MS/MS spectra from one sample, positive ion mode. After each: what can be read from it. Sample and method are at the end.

{"Id": "S1", "PrecursorMz": 79.0214, "Ce": 35, "masses": [79.0216, 63.9981, 61.0109, 59.6244], "heights": [852, 1000, 231, 65], "label": ["precursor", "", "C2H5S+", ""]}
Tentatively Dimethyl sulfoxide, C[S+](C)[O-] (C2H6OS, [M+H]+). (p = 0.69). Observed at 15.4 min.
Chance of each structure for C2H6OS [M+H]+: Dimethyl sulfoxide, C[S+](C)[O-]: 69% | other: 31%

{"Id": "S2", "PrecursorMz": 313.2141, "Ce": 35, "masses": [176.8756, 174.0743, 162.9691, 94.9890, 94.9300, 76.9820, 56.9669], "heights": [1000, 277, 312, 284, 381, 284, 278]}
Composition C16H34KO3+; not identified further. Another ion of the same compound would help confirm this. Some main peaks are unassigned, so the spectrum may be mixed. Observed at 15.4 min.

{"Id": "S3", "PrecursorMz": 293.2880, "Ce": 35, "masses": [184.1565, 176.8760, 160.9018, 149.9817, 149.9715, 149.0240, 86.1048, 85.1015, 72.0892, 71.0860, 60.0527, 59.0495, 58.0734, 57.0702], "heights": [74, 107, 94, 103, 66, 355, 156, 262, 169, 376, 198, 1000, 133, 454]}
Ion C16H38NO3+, likely [M+NH4]+ of C16H34O3; structure open. The selected precursor is its M+1 isotope peak. (p = 0.89). Observed at 15.4 min.

{"Id": "S4", "PrecursorMz": 233.1748, "Ce": 35, "PrecursorCharge": "1+", "masses": [173.5337, 173.2604, 147.2258, 142.5370, 139.5906, 103.7903, 95.8675, 95.7946, 61.1019, 60.6342, 59.2935, 59.0495, 57.0338, 52.2128], "heights": [109, 56, 61, 60, 55, 56, 58, 55, 56, 63, 56, 360, 1000, 54], "label": ["", "", "", "", "", "", "", "", "", "", "", "C3H7O+", "C3H5O+", ""]}
Composition C12H25O4+; not identified further. (p = 0.97). Observed at 15.4 min.
Chance of each structure: CC=COC(C)COCC(C)OCC(C)O as [M+H]+ (in silico): 4% | CC=COCC(C)OCC(C)OCC(C)O as [M+H]+: 3% | Tetrapropylene glycol, CC(O)COC(C)COC(C)COC(C)CO as [M+H-H2O]+: 3% | other: 90%

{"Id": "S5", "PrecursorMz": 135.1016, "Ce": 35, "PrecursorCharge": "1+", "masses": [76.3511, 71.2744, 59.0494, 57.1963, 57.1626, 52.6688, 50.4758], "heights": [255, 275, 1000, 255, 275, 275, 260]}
Composition C6H15O3+; not identified further. This scan alone may not settle the call. Some main peaks are unassigned, so the spectrum may be mixed. Observed at 15.5 min.

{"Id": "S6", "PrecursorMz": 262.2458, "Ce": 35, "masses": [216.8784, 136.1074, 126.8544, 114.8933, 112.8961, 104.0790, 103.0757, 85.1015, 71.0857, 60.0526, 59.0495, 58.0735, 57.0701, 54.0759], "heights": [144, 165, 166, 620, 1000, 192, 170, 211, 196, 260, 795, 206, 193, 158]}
Composition C15H33O3+; not identified further. The selected precursor is its M+1 isotope peak. Observed at 15.5 min.

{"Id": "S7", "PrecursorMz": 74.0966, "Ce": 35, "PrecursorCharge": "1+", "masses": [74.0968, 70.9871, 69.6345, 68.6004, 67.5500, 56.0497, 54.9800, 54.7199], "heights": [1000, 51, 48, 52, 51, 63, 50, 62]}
Ion formula probably C4H12N+. Observed at 15.5 min.

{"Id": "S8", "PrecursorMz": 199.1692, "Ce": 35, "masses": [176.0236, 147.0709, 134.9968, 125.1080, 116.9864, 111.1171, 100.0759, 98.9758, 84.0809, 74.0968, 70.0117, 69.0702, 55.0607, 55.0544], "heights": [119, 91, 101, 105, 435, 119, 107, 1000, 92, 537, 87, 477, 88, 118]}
Ion formula probably C12H23O2+. Some main peaks are unassigned, so the spectrum may be mixed. Observed at 15.5 min.

{"Id": "S9", "PrecursorMz": 88.0758, "Ce": 35, "PrecursorCharge": "1+", "masses": [88.0762, 73.6463, 70.0653, 59.9702], "heights": [1000, 74, 320, 70], "label": ["precursor", "", "C4H8N+", ""]}
Ion C4H10NO+, likely [M+H]+ of C4H9NO; structure open. This scan alone may not settle the call. (p = 0.91). Observed at 15.5 min.

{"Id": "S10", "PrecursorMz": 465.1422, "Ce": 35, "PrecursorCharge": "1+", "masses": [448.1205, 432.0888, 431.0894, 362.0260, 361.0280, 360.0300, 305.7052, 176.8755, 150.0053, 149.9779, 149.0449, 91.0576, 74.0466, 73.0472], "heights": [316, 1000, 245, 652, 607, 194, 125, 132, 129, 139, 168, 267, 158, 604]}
Likely metal adduct ion. (p = 0.81). Observed at 15.5 min.

{"Id": "S11", "PrecursorMz": 278.2690, "Ce": 35, "PrecursorCharge": "1+", "masses": [149.0238, 121.0865, 103.0758, 85.1016, 71.0859, 59.0495, 57.0702], "heights": [153, 153, 765, 240, 334, 1000, 379], "label": ["", "C5H13O3+", "C5H11O2+", "C6H13+", "C5H11+", "C3H7O+", "C4H9+"]}
[M+NH4]+ of C15H32O3; a weak lead is 1-[2-(2-methoxyethoxy)ethoxy]decane, CCCCCCCCCCOCCOCCOC or something close to it. Likely class: Organooxygen compounds. (p = 0.52). Observed at 15.5 min.
Chance of each structure for C15H32O3 [M+NH4]+: 1-[2-(2-methoxyethoxy)ethoxy]decane, CCCCCCCCCCOCCOCCOC: 52% | 2-(1-decoxypropan-2-yloxy)ethanol, CCCCCCCCCCOCC(C)OCCO: 4% | other: 44%

{"Id": "S12", "PrecursorMz": 79.0214, "Ce": 35, "masses": [79.0216, 68.0606, 66.9606, 66.2806, 63.9981, 62.9901, 62.0395, 61.0109, 51.3619, 50.5253], "heights": [546, 51, 51, 55, 1000, 67, 58, 135, 57, 52], "label": ["precursor", "", "", "", "", "CH3OS+", "", "C2H5S+", "", ""]}
[M+H]+ of C2H6OS; probably Dimethyl sulfoxide, C[S+](C)[O-] or a near isomer. (p = 0.83). Observed at 15.5 min.
Chance of each structure for C2H6OS [M+H]+: Dimethyl sulfoxide, C[S+](C)[O-]: 45% | other: 55%

{"Id": "S13", "PrecursorMz": 103.0755, "Ce": 35, "PrecursorCharge": "1+", "masses": [79.3711, 61.0286], "heights": [467, 1000], "label": ["", "C2H5O2+"]}
Ion C5H11O2+, likely [M+H]+ of C5H10O2; structure open. This scan alone may not settle the call. (p = 0.78). Observed at 15.5 min.
Chance of each structure for C5H10O2 [M+H]+: Propyl acetate, CCCOC(C)=O: 37% | Isopropyl acetate, CC(=O)OC(C)C: 17% | isovalerate, CC(C)CC(=O)O: 6% | other: 40%

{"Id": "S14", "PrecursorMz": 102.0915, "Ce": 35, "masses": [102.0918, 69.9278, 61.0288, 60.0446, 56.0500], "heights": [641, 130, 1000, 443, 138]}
Composition C5H12NO+; not identified further. Observed at 15.5 min.

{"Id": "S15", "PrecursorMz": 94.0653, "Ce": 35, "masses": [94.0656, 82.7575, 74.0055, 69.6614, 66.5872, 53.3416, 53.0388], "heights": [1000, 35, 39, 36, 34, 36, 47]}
Composition C6H8N+; not identified further. This scan alone may not settle the call. Observed at 15.5 min.

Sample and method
Species: Vibrio cholerae
Instrument: Thermo Fusion Orbitrap
Material: bacterial cells
Method: hilic pos
Strain: N16961 background
Genotype: wild type
Sample metadata: sample source: Bacterial origin
Title: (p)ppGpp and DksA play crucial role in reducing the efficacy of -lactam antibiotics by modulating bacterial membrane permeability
